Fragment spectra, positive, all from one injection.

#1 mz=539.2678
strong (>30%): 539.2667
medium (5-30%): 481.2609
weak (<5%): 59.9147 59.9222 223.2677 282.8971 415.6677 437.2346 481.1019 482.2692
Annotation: Ranked ion formulas (unconfirmed): C28H43O8S+ (51% of fragment height). It comes off at 8.1 min.

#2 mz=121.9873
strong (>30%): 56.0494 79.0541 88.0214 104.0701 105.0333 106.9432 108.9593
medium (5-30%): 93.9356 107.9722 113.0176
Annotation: Not annotated. It comes off at 8.1 min.

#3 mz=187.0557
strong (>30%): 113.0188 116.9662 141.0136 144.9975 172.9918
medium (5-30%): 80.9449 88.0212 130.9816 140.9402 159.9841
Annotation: Losses from the precursor: C2H6O to 141.0136. It comes off at 7.9 min.

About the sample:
Organism: Mus musculus
Instrument: Q Exactive HF
Sample metadata: material: pancreatic islets
Data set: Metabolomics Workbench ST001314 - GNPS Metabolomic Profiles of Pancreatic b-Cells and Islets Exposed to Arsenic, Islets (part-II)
